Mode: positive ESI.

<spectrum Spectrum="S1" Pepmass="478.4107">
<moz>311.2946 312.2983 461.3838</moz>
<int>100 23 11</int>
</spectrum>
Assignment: Ion formula C26H56NO6+; adduct and structure open. Some main peaks are unassigned, so the spectrum may be mixed. It comes off at 493 s.

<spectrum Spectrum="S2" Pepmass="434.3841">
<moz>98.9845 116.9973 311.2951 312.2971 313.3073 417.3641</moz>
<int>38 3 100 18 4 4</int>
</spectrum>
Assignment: Ion formula C24H52NO5+; adduct and structure open. Some main peaks are unassigned, so the spectrum may be mixed. It comes off at 496 s.

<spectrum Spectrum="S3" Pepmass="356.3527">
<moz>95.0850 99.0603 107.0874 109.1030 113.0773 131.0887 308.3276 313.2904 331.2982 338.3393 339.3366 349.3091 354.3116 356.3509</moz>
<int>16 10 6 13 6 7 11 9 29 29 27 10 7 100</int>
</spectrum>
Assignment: Ion formula probably C22H46NO2+. It comes off at 485 s.

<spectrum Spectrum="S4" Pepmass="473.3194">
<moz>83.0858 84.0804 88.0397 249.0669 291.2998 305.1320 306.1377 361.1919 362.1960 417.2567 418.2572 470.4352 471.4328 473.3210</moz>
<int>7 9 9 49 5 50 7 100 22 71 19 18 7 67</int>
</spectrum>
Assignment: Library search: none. Formula: undetermined. Mass differences fit C4H8 to 417.2567. By mass alone: 84.0804 C5H10N+, 83.0858 C6H11+. It comes off at 504 s.

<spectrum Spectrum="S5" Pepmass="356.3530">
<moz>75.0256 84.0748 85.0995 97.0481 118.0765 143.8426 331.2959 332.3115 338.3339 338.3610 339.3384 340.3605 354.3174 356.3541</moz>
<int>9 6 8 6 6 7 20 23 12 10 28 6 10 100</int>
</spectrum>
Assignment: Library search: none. Formula: undetermined. It comes off at 487 s.

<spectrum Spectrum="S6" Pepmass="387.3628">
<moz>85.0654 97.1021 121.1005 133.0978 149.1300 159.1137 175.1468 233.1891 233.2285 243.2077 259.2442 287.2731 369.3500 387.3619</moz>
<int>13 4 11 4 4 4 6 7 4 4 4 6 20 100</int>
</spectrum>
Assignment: Ion formula probably C27H47O+. It comes off at 500 s.
Peak formulas, by exact mass: m/z 387.3619 precursor; m/z 369.3500 C27H45+ (H2O lost); m/z 287.2731 C21H35+; m/z 233.1891 C16H25O+; m/z 175.1468 C13H19+; m/z 121.1005 C9H13+; m/z 85.0654 C5H9O+
Chance of each structure for C27H46O [M+H]+: CC(C)CCCC(C)C1C(=O)CC2C3CCC4CCCCC4(C)C3CCC21C: 0.05; 5alpha-cholest-7-en-3beta-ol, CC(C)CCCC(C)C1CCC2C3=CCC4CC(O)CCC4(C)C3CCC21C: 0.03; Cholestan-3-One, CC(C)CCCC(C)C1CCC2C3CCC4CC(=O)CCC4(C)C3CCC12C: 0.03; none of these: 0.89

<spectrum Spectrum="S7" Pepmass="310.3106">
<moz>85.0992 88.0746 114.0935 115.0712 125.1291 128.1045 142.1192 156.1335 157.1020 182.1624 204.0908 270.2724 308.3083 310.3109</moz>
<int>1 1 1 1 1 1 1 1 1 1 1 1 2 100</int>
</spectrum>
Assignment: Ion formula probably C20H40NO+. This scan alone may not settle the call. It comes off at 489 s.

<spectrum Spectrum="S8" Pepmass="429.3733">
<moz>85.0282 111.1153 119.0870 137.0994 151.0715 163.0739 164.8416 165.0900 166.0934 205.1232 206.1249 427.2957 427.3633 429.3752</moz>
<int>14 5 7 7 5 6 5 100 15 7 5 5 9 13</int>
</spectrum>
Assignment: C29H49O2+; most likely C29H48O2 as [M+H]+. No structure assigned. Class: Prenol lipids. This scan alone may not settle the call. It comes off at 489 s.
Peak formulas, by exact mass: m/z 429.3752 precursor; m/z 165.0900 C10H13O2+; m/z 85.0282 C4H5O2+
Chance of each structure for C29H48O2 [M+H]+: Cc1c(C)c2c(c(C)c1O)CCC(C)(C=CCC(C)CCCC(C)CCCC(C)C)O2: 0.17; Cc1c(C)c2c(c(C)c1O)CCC(C)(CCCC(C)CCCC(C)CCC1CC1C)O2: 0.05; C=C(C)C(CCC(C)CCCC(C)C)CCC1(C)CCc2c(C)c(O)c(C)c(C)c2O1: 0.04; CCCCCCCCCCCCCC=CCC1(C)CCc2c(C)c(O)c(C)c(C)c2O1: 0.03; none of these: 0.71

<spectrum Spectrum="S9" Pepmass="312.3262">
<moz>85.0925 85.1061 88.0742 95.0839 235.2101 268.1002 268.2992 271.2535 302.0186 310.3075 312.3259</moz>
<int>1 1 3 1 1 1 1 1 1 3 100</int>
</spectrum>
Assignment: Ion formula probably C20H42NO+. This scan alone may not settle the call. It comes off at 486 s.

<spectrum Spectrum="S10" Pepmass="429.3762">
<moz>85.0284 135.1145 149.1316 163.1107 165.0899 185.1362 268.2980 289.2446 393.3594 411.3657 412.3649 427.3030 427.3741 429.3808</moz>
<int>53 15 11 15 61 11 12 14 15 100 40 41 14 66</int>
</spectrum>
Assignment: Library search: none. Formula: undetermined. Mass differences fit H2O to 411.3657. By mass alone: 85.0284 C4H5O2+. It comes off at 498 s.

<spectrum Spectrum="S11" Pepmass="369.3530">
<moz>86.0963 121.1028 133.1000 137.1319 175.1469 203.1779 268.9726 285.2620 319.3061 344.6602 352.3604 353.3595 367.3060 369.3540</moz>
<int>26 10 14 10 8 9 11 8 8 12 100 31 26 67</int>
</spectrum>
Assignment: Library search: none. Formula: undetermined. By mass alone: 137.1319 C10H17+, 86.0963 C5H12N+. It comes off at 501 s.

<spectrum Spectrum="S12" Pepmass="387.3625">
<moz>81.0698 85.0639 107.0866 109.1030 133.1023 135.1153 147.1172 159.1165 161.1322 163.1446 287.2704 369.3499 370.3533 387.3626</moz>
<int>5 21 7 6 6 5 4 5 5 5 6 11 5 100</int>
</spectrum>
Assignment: Ion formula C27H47O+; adduct and structure open. It comes off at 501 s.

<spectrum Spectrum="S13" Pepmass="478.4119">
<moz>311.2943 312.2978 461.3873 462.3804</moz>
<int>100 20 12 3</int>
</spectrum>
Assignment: Ion formula C26H56NO6+; adduct and structure open. Some main peaks are unassigned, so the spectrum may be mixed. It comes off at 493 s.

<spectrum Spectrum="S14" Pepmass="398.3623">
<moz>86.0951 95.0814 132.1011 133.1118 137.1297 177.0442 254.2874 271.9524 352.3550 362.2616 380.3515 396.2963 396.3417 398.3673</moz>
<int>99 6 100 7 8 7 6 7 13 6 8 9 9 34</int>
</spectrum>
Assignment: Ion formula C24H48NO3+; adduct and structure open. This scan alone may not settle the call. It comes off at 488 s.

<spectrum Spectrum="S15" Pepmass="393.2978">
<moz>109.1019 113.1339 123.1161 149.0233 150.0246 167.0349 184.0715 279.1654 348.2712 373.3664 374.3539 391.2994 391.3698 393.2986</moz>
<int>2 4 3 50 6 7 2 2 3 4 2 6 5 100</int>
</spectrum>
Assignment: Ion formula C22H42NaO4+; adduct and structure open. This scan alone may not settle the call. It comes off at 504 s.

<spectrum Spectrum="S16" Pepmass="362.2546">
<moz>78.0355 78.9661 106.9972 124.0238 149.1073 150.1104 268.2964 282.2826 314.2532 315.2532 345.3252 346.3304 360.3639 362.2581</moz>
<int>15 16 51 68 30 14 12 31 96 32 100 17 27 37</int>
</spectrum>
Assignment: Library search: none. Formula: undetermined. By mass alone: 149.1073 C9H13N2+. It comes off at 482 s.

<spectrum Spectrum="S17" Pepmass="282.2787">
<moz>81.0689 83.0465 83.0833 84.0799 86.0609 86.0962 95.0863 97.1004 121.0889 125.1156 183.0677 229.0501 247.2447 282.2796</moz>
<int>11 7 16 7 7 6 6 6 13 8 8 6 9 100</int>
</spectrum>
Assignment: Ion formula probably C18H36NO+. It comes off at 486 s.

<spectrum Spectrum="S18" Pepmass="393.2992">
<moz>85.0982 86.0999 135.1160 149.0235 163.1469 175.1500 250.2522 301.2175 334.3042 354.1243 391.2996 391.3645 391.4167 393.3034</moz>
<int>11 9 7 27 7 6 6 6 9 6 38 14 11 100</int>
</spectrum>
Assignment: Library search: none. Formula: undetermined. By mass alone: 135.1160 C10H15+. It comes off at 503 s.

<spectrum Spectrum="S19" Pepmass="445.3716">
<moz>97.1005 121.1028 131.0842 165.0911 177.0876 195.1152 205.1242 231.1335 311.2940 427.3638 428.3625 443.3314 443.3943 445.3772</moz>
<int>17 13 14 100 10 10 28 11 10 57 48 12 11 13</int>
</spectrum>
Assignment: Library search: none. Formula: undetermined. By mass alone: 165.0911 C10H13O2+, 97.1005 C7H13+. It comes off at 488 s.

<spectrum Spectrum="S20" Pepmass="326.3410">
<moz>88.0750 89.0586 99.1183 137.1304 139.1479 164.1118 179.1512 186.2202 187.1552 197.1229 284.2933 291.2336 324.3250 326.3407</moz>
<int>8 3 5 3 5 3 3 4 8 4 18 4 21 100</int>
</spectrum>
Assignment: Ion formula C21H44NO+; adduct and structure open. This scan alone may not settle the call. It comes off at 503 s.

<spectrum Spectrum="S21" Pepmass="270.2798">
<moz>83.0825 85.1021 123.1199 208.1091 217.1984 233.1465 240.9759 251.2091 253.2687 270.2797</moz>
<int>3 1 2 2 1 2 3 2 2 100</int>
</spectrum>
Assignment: Ion formula C17H36NO+; adduct and structure open. This scan alone may not settle the call. It comes off at 484 s.

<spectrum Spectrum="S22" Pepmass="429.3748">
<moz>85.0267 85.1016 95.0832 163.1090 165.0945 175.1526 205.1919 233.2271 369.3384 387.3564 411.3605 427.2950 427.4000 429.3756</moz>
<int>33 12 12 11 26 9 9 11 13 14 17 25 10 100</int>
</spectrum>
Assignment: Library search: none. Formula: undetermined. It comes off at 502 s.

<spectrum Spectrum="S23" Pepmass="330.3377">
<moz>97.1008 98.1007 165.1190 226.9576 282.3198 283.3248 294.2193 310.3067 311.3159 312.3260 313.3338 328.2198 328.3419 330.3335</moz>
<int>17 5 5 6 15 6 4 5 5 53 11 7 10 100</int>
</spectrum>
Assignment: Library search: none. Formula: undetermined. Mass differences fit H2O to 312.3260. By mass alone: 97.1008 C7H13+. It comes off at 498 s.

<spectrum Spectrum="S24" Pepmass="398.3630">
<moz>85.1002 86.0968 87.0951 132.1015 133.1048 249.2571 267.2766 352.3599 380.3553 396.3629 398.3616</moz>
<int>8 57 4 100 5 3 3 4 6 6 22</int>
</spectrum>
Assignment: Tentatively 4-methyl-2-(octadecanoylamino)pentanoic acid, CCCCCCCCCCCCCCCCCC(=O)NC(CC(C)C)C(=O)O or a related isomer (C24H47NO3, [M+H]+). Class: Carboxylic acids and derivatives. It comes off at 487 s.
Peak formulas, by exact mass: m/z 398.3616 precursor; m/z 132.1015 C6H14NO2+; m/z 86.0968 C5H12N+; m/z 85.1002 C6H13+
Chance of each structure for C24H47NO3 [M+H]+: 4-methyl-2-(octadecanoylamino)pentanoic acid, CCCCCCCCCCCCCCCCCC(=O)NC(CC(C)C)C(=O)O: 0.35; 3-methyl-2-(octadecanoylamino)pentanoic acid, CCCCCCCCCCCCCCCCCC(=O)NC(C(=O)O)C(C)CC: 0.05; none of these: 0.60

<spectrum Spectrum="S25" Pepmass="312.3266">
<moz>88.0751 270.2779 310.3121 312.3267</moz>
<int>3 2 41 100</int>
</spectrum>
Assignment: Ion formula C20H42NO+; adduct and structure open. This scan alone may not settle the call. It comes off at 488 s.

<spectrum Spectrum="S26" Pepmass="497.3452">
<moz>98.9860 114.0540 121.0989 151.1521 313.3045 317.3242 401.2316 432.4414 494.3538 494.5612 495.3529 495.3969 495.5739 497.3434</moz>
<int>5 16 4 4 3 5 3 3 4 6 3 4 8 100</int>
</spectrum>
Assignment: Ion formula C26H50NaO7+; adduct and structure open. This ion alone may not settle the call. It comes off at 486 s.

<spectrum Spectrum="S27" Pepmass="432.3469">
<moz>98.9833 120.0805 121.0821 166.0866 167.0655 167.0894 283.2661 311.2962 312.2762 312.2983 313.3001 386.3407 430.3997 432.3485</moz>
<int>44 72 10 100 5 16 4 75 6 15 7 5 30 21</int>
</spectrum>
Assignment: Ion formula C27H46NO3+; adduct and structure open. This scan alone may not settle the call. It comes off at 485 s.

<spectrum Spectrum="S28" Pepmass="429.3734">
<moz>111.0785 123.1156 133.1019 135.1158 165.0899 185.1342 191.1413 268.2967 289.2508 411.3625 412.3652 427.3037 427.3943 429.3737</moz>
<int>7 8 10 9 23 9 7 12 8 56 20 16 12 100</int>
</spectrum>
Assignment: Ion formula probably C29H49O2+. It comes off at 499 s.

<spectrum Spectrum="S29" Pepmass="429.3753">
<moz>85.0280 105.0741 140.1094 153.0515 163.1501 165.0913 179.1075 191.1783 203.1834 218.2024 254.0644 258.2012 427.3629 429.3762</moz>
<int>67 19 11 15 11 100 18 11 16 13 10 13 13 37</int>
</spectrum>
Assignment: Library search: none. Formula: undetermined. By mass alone: 85.0280 C4H5O2+. It comes off at 490 s.

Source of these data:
Organism or sample type: Homo sapiens
Instrument: maXis
Study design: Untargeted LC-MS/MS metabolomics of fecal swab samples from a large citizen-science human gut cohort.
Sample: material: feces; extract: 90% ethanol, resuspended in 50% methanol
Data set: AmericanGut3K dataset
Repository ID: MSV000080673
